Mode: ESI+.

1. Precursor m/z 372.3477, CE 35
Mz 372.3474 | y 677 | ann C22H46NO3+ precursor; Mz 301.2161 | y 502; Mz 283.2623 | y 999 | ann C18H35O2+ loss of C4H11NO; Mz 275.2010 | y 195; Mz 180.0254 | y 173; Mz 156.8645 | y 171; Mz 128.0700 | y 542 | ann C6H10NO2+; Mz 89.0594 | y 286;
Mz 86.0960 | y 238 | ann C5H12N+; Mz 72.0804 | y 195 | ann C4H10N+
Annotation: Ion formula probably C22H46NO3+. This scan alone may not settle the call. Estimated probability 0.88. RT = 2.4 min

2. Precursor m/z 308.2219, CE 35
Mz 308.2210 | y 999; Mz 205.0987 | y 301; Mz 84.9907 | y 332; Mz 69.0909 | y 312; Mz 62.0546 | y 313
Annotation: Ion formula C18H30NO3+; adduct and structure open. This scan alone may not settle the call. RT = 2.4 min

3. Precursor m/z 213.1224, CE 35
Mz 213.1224 | y 156 | ann C10H17N2O3+ precursor; Mz 167.1173 | y 713 | ann C9H15N2O+ loss of CH2O2; Mz 149.1069 | y 195 | ann C9H13N2+ loss of CH2O2 + H2O; Mz 139.1225 | y 999 | ann C8H15N2+ loss of C2H2O3; Mz 129.1017 | y 195 | ann C6H13N2O+ loss of C4H4O2; Mz 114.0545 | y 129 | ann C5H8NO2+ loss of C5H9NO; Mz 112.1116 | y 213 | ann C7H14N+ loss of C3H3NO3; Mz 110.0958 | y 144 | ann C7H12N+ loss of C3H5NO3;
Mz 72.0806 | y 163 | ann C4H10N+ loss of C6H7NO3; Mz 70.0649 | y 129 | ann C4H8N+ loss of C6H9NO3
Annotation: Likely formula C10H16N2O3 ([M+H]+, ion C10H17N2O3+). Class: Carboxylic acids and derivatives. Estimated probability 0.82. RT = 2.4 min.
Chance of each structure for C10H16N2O3 [M+H]+: staphyloamide B, CC(C)C1NC(=O)C2(O)CCCN2C1=O, p=0.08; CC(C)C(NC(=O)C1=NCCC1)C(=O)O (in silico), p=0.04; other, p=0.88

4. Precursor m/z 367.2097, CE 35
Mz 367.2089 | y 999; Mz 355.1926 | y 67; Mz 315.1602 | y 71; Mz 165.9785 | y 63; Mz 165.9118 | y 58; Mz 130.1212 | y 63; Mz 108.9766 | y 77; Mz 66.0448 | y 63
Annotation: Ion formula probably C18H32NaO6+. This scan alone may not settle the call. RT = 2.4 min

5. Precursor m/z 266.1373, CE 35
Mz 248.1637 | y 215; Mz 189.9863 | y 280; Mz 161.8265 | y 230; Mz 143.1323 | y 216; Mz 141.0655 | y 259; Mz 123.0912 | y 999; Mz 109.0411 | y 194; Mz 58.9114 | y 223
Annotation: Ion formula probably C14H20NO4+. This scan alone may not settle the call. Some main peaks are unassigned, so the spectrum may be mixed. The spectrum may be mixed. RT = 2.4 min

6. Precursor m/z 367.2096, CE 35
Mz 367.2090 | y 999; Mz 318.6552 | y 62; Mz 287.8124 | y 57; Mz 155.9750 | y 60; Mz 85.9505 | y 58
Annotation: Ion formula probably C18H32NaO6+. This scan alone may not settle the call. RT = 2.4 min

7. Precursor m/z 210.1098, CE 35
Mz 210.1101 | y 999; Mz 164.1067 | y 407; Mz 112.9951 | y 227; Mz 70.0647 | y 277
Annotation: Ion formula C9H17NNaO3+; adduct and structure open. This ion alone may not settle the call. RT = 2.4 min

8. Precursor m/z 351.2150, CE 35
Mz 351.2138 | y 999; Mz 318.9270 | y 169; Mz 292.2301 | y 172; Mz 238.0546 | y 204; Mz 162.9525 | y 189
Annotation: Ion formula C20H31O5+; adduct and structure open. This scan alone may not settle the call. RT = 2.5 min

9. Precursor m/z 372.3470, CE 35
Mz 372.3471 | y 542 | ann C22H46NO3+ precursor; Mz 318.1844 | y 69; Mz 301.2143 | y 135; Mz 283.2625 | y 999 | ann C18H35O2+ loss of C4H11NO; Mz 152.9114 | y 72; Mz 152.8943 | y 78; Mz 133.0853 | y 97; Mz 72.0804 | y 264 | ann C4H10N+;
Mz 69.0244 | y 71; Mz 68.0695 | y 71
Annotation: Tentatively 2-hexadecanoyloxyethyl-(2-hydroxyethyl)-dimethylazanium, CCCCCCCCCCCCCCCC(=O)OCC[N+](C)(C)CCO or a related isomer (C22H46NO3, [M]+). This scan alone may not settle the call. Estimated probability 0.68. RT = 2.5 min.
Chance of each structure for C22H46NO3 [M]+: 2-hexadecanoyloxyethyl-(2-hydroxyethyl)-dimethylazanium, CCCCCCCCCCCCCCCC(=O)OCC[N+](C)(C)CCO, p=0.68; other, p=0.32

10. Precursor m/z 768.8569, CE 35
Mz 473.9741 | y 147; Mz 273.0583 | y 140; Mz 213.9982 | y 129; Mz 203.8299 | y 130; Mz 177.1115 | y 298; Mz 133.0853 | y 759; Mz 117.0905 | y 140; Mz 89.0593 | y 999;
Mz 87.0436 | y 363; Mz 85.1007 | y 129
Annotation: No formula scored well. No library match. The spectrum may be mixed. RT = 2.5 min

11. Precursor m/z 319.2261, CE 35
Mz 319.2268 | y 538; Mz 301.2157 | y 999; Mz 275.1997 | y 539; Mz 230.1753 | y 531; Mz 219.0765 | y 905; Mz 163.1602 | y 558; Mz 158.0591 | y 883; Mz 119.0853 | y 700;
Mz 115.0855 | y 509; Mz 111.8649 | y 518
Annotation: Ion formula probably C20H31O3+. Some main peaks are unassigned, so the spectrum may be mixed. RT = 2.5 min

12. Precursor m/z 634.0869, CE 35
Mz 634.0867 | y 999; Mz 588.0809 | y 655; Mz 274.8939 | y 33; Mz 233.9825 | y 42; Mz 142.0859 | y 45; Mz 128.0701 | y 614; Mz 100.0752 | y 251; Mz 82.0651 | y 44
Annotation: Neutral losses: CH2O2 to 588.0809. No formula scored well. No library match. RT = 2.5 min

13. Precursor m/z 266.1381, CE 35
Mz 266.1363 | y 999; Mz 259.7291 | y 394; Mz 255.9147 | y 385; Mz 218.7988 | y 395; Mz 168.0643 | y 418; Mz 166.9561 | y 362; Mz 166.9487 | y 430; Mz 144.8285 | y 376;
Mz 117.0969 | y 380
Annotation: Ion formula probably C14H20NO4+. Some main peaks are unassigned, so the spectrum may be mixed. RT = 2.5 min

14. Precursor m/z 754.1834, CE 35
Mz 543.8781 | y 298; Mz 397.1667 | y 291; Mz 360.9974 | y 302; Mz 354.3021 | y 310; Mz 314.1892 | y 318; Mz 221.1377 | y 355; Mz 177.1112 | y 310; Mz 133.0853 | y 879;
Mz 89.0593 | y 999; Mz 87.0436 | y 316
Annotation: No formula scored well. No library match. RT = 2.5 min

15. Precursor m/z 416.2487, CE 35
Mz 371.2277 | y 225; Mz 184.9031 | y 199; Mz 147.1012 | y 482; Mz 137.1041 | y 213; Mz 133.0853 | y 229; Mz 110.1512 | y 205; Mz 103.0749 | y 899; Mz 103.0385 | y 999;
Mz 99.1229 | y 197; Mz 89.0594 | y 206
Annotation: Neutral losses: CH3NO to 371.2277. Tentative formulas, best first: C17H38NO10+, score 0.25. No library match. RT = 2.6 min

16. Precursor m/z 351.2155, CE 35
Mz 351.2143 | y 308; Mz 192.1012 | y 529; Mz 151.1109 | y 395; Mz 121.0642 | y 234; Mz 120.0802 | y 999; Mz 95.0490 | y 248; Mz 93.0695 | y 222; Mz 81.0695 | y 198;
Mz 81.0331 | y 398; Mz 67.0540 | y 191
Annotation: No formula scored well. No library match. RT = 2.6 min

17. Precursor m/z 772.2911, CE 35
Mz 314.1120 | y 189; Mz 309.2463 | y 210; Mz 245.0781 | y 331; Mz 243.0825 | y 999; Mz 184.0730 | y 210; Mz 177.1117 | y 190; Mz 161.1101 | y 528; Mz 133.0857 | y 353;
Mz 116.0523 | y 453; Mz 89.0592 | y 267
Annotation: No formula scored well. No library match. RT = 2.6 min

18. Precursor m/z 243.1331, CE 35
Mz 156.0648 | y 53 | ann C7H10NO3+ loss of C4H9NO; Mz 129.0732 | y 55; Mz 128.1064 | y 90 | ann C7H14NO+ loss of C4H5NO3; Mz 128.0701 | y 999 | ann C6H10NO2+ loss of C5H9NO2; Mz 97.1007 | y 65 | ann C7H13+ loss of C4H6N2O4; Mz 86.0961 | y 137 | ann C5H12N+ loss of C6H7NO4; Mz 84.0804 | y 75 | ann C5H10N+ loss of C6H9NO4; Mz 72.0804 | y 193 | ann C4H10N+ loss of C7H9NO4;
Mz 70.0648 | y 65 | ann C4H8N+ loss of C7H11NO4; Mz 55.0540 | y 57 | ann C4H7+ loss of C7H12N2O4
Annotation: Likely formula C11H18N2O4 ([M+H]+, ion C11H19N2O4+). Class: Carboxylic acids and derivatives. Estimated probability 0.85. RT = 2.6 min

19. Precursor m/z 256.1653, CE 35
Mz 239.1484 | y 476; Mz 196.1689 | y 187; Mz 139.0861 | y 163 | ann C7H11N2O+ loss of C5H11NO2; Mz 133.0854 | y 515; Mz 115.0861 | y 701 | ann C5H11N2O+ loss of C7H11NO2; Mz 98.0597 | y 148 | ann C5H8NO+ loss of C7H14N2O2; Mz 89.0593 | y 999; Mz 84.0804 | y 350 | ann C5H10N+ loss of C7H12N2O3;
Mz 72.0804 | y 365 | ann C4H10N+ loss of C8H12N2O3; Mz 70.0648 | y 949 | ann C4H8N+ loss of C8H14N2O3
Annotation: Likely formula C12H21N3O3 ([M+H]+, ion C12H22N3O3+). Class: Carboxylic acids and derivatives. This scan alone may not settle the call. Estimated probability 0.90. The spectrum may be mixed. RT = 2.7 min

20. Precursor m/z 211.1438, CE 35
Mz 192.1354 | y 416; Mz 72.0805 | y 696 | ann C4H10N+ loss of C7H9NO2; Mz 70.0649 | y 999 | ann C4H8N+ loss of C7H11NO2; Mz 55.0445 | y 534
Annotation: Likely formula C11H18N2O2 ([M+H]+, ion C11H19N2O2+). Estimated probability 0.72. The spectrum may be mixed. RT = 2.7 min.
Chance of each structure for C11H18N2O2 [M+H]+: CN(C)CCOc1ccc(CN)c(O)c1 (in silico), p=0.10; Cyclo(proline-leucine), CC(C)CC1NC(=O)C2CCCN2C1=O, p=0.08; other, p=0.82

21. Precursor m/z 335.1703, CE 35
Mz 335.1699 | y 869 | ann C16H23N4O4+ precursor; Mz 331.4068 | y 358; Mz 281.2777 | y 384; Mz 257.8587 | y 441; Mz 168.0443 | y 355 | ann C11H6NO+ loss of C5H17N3O3; Mz 121.9390 | y 332; Mz 120.0803 | y 999 | ann C8H10N+; Mz 114.1146 | y 374;
Mz 111.1154 | y 381 | ann C8H15+; Mz 67.0329 | y 302
Annotation: Likely formula C16H22N4O4 ([M+H]+, ion C16H23N4O4+). This scan alone may not settle the call. Estimated probability 0.71. RT = 2.7 min

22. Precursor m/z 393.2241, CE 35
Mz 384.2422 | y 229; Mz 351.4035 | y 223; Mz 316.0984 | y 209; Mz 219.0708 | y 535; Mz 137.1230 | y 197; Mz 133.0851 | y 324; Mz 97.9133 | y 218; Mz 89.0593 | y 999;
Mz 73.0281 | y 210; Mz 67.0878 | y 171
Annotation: No formula scored well. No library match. RT = 2.7 min

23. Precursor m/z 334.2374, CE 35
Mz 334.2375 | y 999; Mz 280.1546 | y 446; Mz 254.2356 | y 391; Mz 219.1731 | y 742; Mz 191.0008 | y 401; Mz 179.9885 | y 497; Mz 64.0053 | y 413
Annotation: Ion formula probably C20H32NO3+. Some main peaks are unassigned, so the spectrum may be mixed. RT = 2.7 min

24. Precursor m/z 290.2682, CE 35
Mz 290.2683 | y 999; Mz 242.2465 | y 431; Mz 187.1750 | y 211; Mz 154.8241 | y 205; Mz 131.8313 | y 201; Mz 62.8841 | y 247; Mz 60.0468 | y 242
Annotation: Ion formula probably C16H36NO3+. RT = 2.7 min

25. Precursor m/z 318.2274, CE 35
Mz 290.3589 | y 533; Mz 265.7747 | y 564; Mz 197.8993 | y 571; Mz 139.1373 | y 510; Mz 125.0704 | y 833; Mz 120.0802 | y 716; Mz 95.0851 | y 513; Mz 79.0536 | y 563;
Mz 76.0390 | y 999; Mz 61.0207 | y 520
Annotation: Ion formula C16H32NO5+; adduct and structure open. This scan alone may not settle the call. Some main peaks are unassigned, so the spectrum may be mixed. RT = 2.7 min

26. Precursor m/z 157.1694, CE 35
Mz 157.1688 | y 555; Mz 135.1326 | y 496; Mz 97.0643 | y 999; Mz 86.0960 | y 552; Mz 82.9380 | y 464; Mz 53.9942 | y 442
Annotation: Ion formula probably C9H21N2+. This scan alone may not settle the call. Some main peaks are unassigned, so the spectrum may be mixed. The spectrum may be mixed. RT = 2.7 min

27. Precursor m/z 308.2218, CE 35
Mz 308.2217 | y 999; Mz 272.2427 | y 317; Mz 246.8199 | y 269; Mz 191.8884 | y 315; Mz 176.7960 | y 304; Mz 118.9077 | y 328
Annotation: Ion formula C18H30NO3+; adduct and structure open. This scan alone may not settle the call. RT = 2.7 min

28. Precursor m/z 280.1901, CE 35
Mz 280.1897 | y 364 | ann C16H26NO3+ precursor; Mz 220.0592 | y 374; Mz 219.0560 | y 365; Mz 202.0496 | y 231; Mz 197.7957 | y 213; Mz 152.0703 | y 251 | ann C8H10NO2+ loss of C8H16O; Mz 149.0229 | y 200 | ann C8H5O3+ loss of C8H21N; Mz 124.0753 | y 891 | ann C7H10NO+ loss of C9H16O2;
Mz 91.0777 | y 175; Mz 70.0648 | y 999 | ann C4H8N+
Annotation: Ion formula probably C16H26NO3+. Estimated probability 0.82. The spectrum may be mixed. RT = 2.8 min

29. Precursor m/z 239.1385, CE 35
Mz 193.1331 | y 117 | ann C11H17N2O+ loss of CH2O2; Mz 140.0701 | y 124 | ann C7H10NO2+ loss of C5H9NO; Mz 133.0854 | y 294; Mz 114.1412 | y 106; Mz 112.0752 | y 114 | ann C6H10NO+ loss of C6H9NO2; Mz 98.0598 | y 115 | ann C5H8NO+ loss of C7H11NO2; Mz 89.0593 | y 999; Mz 83.0600 | y 312 | ann C4H7N2+ loss of C8H12O3;
Mz 70.0648 | y 413 | ann C4H8N+ loss of C8H11NO3
Annotation: Likely formula C12H18N2O3 ([M+H]+, ion C12H19N2O3+). Estimated probability 0.71. The spectrum may be mixed. RT = 2.8 min.
Chance of each structure for C12H18N2O3 [M+H]+: CC(=O)N1CCCC1C(=O)N1CCCC1C=O, p=0.46; other, p=0.54

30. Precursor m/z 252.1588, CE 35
Mz 252.1586 | y 865 | ann C14H22NO3+ precursor; Mz 234.1480 | y 520 | ann C14H20NO2+ loss of H2O; Mz 206.1534 | y 999 | ann C13H20NO+ loss of CH2O2; Mz 149.0834 | y 317 | ann C9H11NO+•; Mz 99.8993 | y 305; Mz 72.0806 | y 295 | ann C4H10N+ loss of C10H12O3; Mz 64.9667 | y 288
Annotation: Likely formula C14H21NO3 ([M+H]+, ion C14H22NO3+). Estimated probability 0.88. RT = 2.8 min.
Chance of each structure for C14H21NO3 [M+H]+: CC(C)CC(NCCc1ccc(O)cc1)C(=O)O, p=0.10; 8-(5-hydroxy-6-methyl-2-pyridinyl)octanoic acid, Cc1nc(CCCCCCCC(=O)O)ccc1O, p=0.06; 2-[(2-hydroxy-2-phenylethyl)amino]-4-methylpentanoic acid, CC(C)CC(NCC(O)c1ccccc1)C(=O)O, p=0.05; other, p=0.79

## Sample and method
Species: Homo sapiens
Mass spectrometer: Obitrap ID-X Tribrid
Method: HILIC, positive ESI, metabolomics
Decomposition stage: Fresh
Material: tibial bone
Time: 2-10 days (fresh, pre-placement)
Clinical group: deceased body donor
Project: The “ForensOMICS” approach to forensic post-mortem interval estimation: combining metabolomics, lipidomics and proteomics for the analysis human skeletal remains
